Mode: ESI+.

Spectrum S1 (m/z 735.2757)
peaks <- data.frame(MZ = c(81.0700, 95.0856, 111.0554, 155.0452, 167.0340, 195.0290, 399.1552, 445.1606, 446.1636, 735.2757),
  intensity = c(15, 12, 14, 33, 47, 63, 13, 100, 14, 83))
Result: Candidate ion formulas, none certain: C38H43N2O13+ (score 0.67, explains 97%). If right, neutral C38H42N2O13, [M+H]+. If C38H43N2O13+: peaks explained: 445.1606 C22H25N2O8+, 399.1552 C21H23N2O6+, 195.0290 C9H7O5+, 167.0340 C8H7O4+, 155.0452 C6H7N2O3+, 111.0554 C5H7N2O+, 95.0856 C7H11+, 81.0700 C6H9+. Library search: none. RT 4.2 min.

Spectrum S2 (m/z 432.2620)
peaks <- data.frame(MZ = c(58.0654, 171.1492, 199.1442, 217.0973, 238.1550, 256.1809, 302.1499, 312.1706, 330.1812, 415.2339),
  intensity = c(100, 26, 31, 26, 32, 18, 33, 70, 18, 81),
  ann = c("C3H8N+", "C9H19N2O+", "C10H19N2O2+", "C12H13N2O2+", "C12H20N3O2+", "C16H22N3+", "C16H20N3O3+", "C18H22N3O2+", "C18H24N3O3+", "C22H31N4O4+ (loss of NH3)"))
Result: Tentatively Tentoxin, CC(C)CC1NC(=O)C(C)N(C)C(=O)CNC(=O)C(=Cc2ccccc2)N(C)C1=O or a related isomer (C22H30N4O4, [M+NH4]+). Likely class: Carboxylic acids and derivatives. RT 4.4 min.
Ranked candidates for C22H30N4O4 [M+NH4]+: Tentoxin, CC(C)CC1NC(=O)C(C)N(C)C(=O)CNC(=O)C(=Cc2ccccc2)N(C)C1=O: 0.64; something else: 0.36

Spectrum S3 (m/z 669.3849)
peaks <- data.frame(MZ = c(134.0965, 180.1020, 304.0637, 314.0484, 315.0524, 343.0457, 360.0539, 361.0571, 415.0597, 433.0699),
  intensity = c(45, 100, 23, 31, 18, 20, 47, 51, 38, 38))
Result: Small ions: 134.0965 C9H12N+. No confident formula. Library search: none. RT 4.4 min.

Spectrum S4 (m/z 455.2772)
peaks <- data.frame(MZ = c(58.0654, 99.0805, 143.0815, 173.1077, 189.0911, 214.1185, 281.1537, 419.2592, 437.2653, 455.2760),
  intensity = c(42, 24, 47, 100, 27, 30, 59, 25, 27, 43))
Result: Small ions: 173.1077 C11H13N2+, 143.0815 C6H11N2O2+, 99.0805 C6H11O+, 58.0654 C3H8N+. Candidate ion formulas, none certain: C24H35N6O3+ (score 0.21, explains 91%). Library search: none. RT 4.5 min.

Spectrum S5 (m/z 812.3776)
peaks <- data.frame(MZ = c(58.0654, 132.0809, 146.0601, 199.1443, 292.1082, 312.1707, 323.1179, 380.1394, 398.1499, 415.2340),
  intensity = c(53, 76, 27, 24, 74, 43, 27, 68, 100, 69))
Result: Small ions: 132.0809 C9H10N+, 58.0654 C3H8N+. No confident formula. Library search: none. RT 4.6 min.

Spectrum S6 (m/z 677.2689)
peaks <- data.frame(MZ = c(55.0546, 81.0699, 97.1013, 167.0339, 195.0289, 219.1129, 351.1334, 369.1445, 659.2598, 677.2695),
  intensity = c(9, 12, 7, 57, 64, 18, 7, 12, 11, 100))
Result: Neutral losses: H2O to 659.2598. Candidate ion formulas, none certain: C34H40F3N2O9+ (score 0.88, explains 100%). If right, neutral C34H39F3N2O9, [M+H]+. If C34H40F3N2O9+: fragment formulas: 659.2598 C34H38F3N2O8+, 351.1334 C20H19N2O4+, 219.1129 C12H15N2O2+, 195.0289 C9H7O5+, 167.0339 C8H7O4+, 97.1013 C7H13+, 81.0699 C6H9+, 55.0546 C4H7+. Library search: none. RT 4.6 min.

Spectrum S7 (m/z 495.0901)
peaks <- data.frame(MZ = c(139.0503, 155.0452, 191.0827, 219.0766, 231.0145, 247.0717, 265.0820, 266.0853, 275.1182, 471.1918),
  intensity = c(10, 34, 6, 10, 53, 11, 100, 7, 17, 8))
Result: Reads as calcium adduct ion (CaC17H24N2O11Na+). RT 4.6 min.

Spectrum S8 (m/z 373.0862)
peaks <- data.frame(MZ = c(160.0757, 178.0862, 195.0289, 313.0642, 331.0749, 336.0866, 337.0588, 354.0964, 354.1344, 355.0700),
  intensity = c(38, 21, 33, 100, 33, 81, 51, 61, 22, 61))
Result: Ion formula probably C18H17N2O5S+. RT 4.7 min.

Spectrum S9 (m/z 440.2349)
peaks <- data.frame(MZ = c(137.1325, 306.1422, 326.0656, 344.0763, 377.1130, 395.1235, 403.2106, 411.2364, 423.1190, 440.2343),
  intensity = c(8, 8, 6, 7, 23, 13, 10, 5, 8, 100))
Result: Small ions: 137.1325 C10H17+. No confident formula. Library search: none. RT 4.8 min.

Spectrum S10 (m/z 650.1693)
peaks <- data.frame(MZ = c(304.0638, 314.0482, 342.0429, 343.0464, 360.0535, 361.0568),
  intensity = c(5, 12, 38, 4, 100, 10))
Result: Candidate ion formulas, none certain: C27H33NNaO16+ (score 0.57, explains 100%); C22H37NO19P+ (score 0.29, explains 100%). If right, neutral C27H33NO16, [M+Na]+. If C27H33NNaO16+: assigned ions: 360.0535 C11H15NNaO11+, 342.0429 C11H13NNaO10+, 314.0482 C10H13NNaO9+, 304.0638 C9H15NNaO9+. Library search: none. RT 4.8 min.

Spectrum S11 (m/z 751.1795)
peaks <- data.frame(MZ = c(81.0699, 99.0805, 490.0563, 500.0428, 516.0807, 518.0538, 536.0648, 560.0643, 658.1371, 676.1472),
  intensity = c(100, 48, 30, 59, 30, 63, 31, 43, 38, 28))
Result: Neutral losses: C2H5NO2 to 676.1472. Small ions: 99.0805 C6H11O+, 81.0699 C6H9+. Candidate ion formulas, none certain: C27H35N4O21+ (score 0.09, explains 100%). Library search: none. RT 5.0 min.

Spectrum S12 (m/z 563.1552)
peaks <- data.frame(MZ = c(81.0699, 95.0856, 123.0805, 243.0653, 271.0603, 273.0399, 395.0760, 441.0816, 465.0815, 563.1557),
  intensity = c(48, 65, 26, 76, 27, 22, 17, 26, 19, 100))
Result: Candidate ion formulas, none certain: C30H27O11+ (score 0.86, explains 94%). If right, neutral C30H26O11, [M+H]+. If C30H27O11+: assigned ions: 465.0815 C24H17O10+, 441.0816 C22H17O10+, 395.0760 C21H15O8+, 273.0399 C14H9O6+, 271.0603 C15H11O5+, 243.0653 C14H11O4+, 123.0805 C8H11O+, 95.0856 C7H11+, 81.0699 C6H9+. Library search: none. RT 5.0 min.

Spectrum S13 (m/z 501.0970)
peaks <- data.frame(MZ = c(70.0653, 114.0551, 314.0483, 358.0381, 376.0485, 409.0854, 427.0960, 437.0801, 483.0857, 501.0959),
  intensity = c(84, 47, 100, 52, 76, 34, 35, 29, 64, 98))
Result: Neutral losses: H2O to 483.0857, CH2O2 + H2O to 437.0801, C2H2O3 to 427.0960. Small ions: 114.0551 C5H8NO2+, 70.0653 C4H8N+. Possible markers: 70.0653 (proline immonium). Candidate ion formulas, none certain: C23H21N2O9S+ (score 0.30, explains 88%). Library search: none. RT 5.0 min.

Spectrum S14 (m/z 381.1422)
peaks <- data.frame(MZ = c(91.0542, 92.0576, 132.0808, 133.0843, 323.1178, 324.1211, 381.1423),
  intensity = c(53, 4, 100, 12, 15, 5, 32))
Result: [M+H]+ of C24H17N3O2; best candidate, uncertain: Benzomalvin B, CN1C(=O)c2ccccc2-n2c(nc3ccccc3c2=O)C1=Cc1ccccc1. What was isolated is the M+1 isotope of that ion. RT 5.2 min.

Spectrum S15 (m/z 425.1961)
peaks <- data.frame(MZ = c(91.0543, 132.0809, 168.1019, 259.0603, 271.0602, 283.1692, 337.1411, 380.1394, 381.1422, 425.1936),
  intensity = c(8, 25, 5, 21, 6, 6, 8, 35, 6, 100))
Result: Ion formula probably C25H29O6+. Another ion of the same compound would help confirm this. RT 5.2 min.

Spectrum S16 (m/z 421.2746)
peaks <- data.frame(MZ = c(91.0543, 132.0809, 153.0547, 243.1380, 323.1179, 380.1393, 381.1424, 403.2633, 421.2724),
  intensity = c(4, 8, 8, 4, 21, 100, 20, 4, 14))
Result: Ion formula probably C28H37O3+. A better scan would help confirm this. Some main peaks are unassigned, so the spectrum may be mixed. RT 5.2 min.

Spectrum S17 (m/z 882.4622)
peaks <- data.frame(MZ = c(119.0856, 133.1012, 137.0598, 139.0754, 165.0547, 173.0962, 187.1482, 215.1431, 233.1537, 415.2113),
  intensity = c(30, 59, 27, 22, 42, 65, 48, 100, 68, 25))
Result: Small ions: 139.0754 C8H11O2+, 137.0598 C8H9O2+, 133.1012 C10H13+, 119.0856 C9H11+. No confident formula. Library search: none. RT 5.4 min.

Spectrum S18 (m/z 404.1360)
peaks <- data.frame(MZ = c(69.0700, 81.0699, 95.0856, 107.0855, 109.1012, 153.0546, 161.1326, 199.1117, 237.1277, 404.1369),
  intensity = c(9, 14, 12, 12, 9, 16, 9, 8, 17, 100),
  ann = c("C5H9+", "C6H9+", "C7H11+", "C8H11+", NA, "C9H8NNa+•", NA, "C14H15O+", NA, "C24H19N3NaO2+ precursor"))
Result: Ion formula probably C24H19N3NaO2+. Another ion of the same compound would help confirm this. RT 5.4 min.

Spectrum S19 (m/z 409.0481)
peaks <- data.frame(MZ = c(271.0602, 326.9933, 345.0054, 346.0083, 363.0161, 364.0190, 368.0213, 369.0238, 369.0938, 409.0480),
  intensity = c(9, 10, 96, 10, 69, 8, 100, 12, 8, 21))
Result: No confident formula. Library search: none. RT 5.4 min.

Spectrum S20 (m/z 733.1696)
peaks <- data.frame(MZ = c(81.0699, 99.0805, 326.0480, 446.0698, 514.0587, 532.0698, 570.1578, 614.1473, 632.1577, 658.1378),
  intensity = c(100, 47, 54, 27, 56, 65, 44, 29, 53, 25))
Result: Neutral losses: C2H5NO2 to 658.1378. Small ions: 99.0805 C6H11O+, 81.0699 C6H9+. No confident formula. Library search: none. RT 5.5 min.

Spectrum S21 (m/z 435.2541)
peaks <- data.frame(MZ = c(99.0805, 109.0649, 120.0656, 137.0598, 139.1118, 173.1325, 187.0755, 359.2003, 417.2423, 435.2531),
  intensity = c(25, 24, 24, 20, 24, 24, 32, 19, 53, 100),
  ann = c("C6H11O+", "C7H9O+", NA, "C8H9O2+", "C9H15O+", "C13H17+", "C12H11O2+", "C25H27O2+ (loss of C3H8O2)", "C28H33O3+ (loss of H2O)", "C28H35O4+ precursor"))
Result: Ion formula probably C28H35O4+. Possibly formed in the source. RT 5.5 min.

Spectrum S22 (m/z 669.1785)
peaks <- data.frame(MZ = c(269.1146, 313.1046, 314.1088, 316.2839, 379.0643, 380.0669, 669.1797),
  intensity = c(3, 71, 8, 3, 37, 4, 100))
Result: Candidate ion formulas, none certain: C31H34NaO15+ (score 0.53, explains 90%). If right, neutral C31H34O15, [M+Na]+. If C31H34NaO15+: assigned ions: 379.0643 C15H16NaO10+, 313.1046 C16H18NaO5+, 269.1146 C15H18NaO3+. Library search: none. RT 5.7 min.

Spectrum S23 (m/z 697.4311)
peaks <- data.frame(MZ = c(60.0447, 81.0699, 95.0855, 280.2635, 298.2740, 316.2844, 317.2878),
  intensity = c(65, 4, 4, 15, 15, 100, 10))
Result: Small ions: 60.0447 C2H6NO+. No confident formula. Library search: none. RT 5.7 min.

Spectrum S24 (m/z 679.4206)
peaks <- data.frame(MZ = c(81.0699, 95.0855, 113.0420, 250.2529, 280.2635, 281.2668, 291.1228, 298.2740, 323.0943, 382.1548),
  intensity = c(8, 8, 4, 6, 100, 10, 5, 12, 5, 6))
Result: Small ions: 95.0855 C7H11+, 81.0699 C6H9+. No confident formula. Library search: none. RT 5.8 min.

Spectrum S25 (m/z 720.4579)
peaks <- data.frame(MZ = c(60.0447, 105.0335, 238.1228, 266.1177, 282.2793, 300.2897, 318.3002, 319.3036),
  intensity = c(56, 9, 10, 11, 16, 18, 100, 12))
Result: Small ions: 60.0447 C2H6NO+. Candidate ion formulas, none certain: C42H62N3O7+ (score 0.11, explains 88%). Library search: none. RT 5.9 min.

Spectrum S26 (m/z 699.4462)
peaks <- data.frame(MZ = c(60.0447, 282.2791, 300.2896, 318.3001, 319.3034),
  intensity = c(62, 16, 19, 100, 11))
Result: Small ions: 60.0447 C2H6NO+. No confident formula. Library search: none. RT 5.9 min.

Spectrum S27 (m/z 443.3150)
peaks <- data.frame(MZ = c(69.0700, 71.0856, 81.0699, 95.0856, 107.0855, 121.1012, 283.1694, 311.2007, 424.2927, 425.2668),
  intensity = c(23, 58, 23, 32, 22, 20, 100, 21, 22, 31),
  ann = c("C5H9+", "C5H11+", "C6H9+", "C7H11+", "C8H11+", NA, "C19H23O2+", "C21H27O2+", NA, NA))
Result: Ion formula probably C28H43O4+. RT 6.0 min.
Ranked candidates for C28H44O5 [M+H-H2O]+: C=C(C(O)CC(C)C(C)C)C1CCC2(O)C3=CC(=O)C4CC(O)C(O)CC4(C)C3CCC12C: 0.15; something else: 0.85

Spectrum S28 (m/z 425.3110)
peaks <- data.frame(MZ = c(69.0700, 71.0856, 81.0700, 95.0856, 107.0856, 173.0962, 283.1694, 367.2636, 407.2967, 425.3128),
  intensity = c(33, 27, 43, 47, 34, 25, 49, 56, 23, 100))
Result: Small ions: 107.0856 C8H11+, 95.0856 C7H11+, 81.0700 C6H9+, 71.0856 C5H11+, 69.0700 C5H9+. No confident formula. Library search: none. RT 6.0 min.

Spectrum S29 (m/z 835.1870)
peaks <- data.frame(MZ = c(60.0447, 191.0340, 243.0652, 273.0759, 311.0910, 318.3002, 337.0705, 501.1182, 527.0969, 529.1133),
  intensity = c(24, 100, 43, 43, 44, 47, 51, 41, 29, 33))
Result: Small ions: 60.0447 C2H6NO+. No confident formula. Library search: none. RT 6.0 min.

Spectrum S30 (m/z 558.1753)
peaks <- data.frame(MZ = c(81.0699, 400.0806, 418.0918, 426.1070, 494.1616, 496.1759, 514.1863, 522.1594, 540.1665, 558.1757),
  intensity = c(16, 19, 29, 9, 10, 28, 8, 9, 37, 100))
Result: Neutral losses: CO2 to 514.1863. Small ions: 81.0699 C6H9+. No confident formula. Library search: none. RT 6.0 min.

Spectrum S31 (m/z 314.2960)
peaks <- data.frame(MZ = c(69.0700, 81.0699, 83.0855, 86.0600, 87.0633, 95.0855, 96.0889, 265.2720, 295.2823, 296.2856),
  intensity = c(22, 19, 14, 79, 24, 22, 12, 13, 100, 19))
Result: Small ions: 95.0855 C7H11+, 86.0600 C4H8NO+, 83.0855 C6H11+, 81.0699 C6H9+, 69.0700 C5H9+. No confident formula. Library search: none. RT 6.1 min.

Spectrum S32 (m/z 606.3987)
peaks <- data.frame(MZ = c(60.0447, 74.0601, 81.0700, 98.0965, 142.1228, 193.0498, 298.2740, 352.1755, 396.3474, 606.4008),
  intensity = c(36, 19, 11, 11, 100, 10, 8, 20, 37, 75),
  ann = c("C2H6NO+", "C3H8NO+", "C6H9+", "C6H12N+", "C8H16NO+", "C10H9O4+", "C18H36NO2+", "C18H26NO6+", "C24H46NO3+", "C34H56NO8+ precursor"))
Result: Ion formula probably C34H56NO8+. RT 6.4 min.

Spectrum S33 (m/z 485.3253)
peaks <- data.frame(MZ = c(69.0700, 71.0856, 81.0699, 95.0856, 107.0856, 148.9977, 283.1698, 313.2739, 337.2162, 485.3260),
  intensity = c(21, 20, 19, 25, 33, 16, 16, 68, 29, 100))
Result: Small ions: 107.0856 C8H11+, 95.0856 C7H11+, 81.0699 C6H9+, 71.0856 C5H11+, 69.0700 C5H9+. Candidate ion formulas, none certain: C30H45O5+ (score 0.29, explains 86%). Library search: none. RT 6.8 min.

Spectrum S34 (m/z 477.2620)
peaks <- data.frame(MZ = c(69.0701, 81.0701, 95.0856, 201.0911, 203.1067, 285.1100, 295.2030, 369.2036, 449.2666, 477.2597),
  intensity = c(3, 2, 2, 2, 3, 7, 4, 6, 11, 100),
  ann = c("C5H9+", "C6H9+", "C7H11+", "C13H13O2+", "C13H15O2+", "C15H18NaO4+", "C19H28NaO+", "C21H30NaO4+", "C27H38NaO4+ (loss of CO)", "C28H38NaO5+ precursor"))
Result: Ion formula probably C28H38NaO5+. Another ion of the same compound would help confirm this. RT 7.3 min.

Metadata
Species: Alternaria
MS platform: Q Exactive
Preparation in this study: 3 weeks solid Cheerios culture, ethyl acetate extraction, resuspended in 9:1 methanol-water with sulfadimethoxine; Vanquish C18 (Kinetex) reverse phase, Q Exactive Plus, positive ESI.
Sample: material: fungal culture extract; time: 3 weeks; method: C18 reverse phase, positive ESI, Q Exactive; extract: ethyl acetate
Dataset: Chemical and Genetic Fungal Diversity
Tags: LCMS, ALTERNARIA
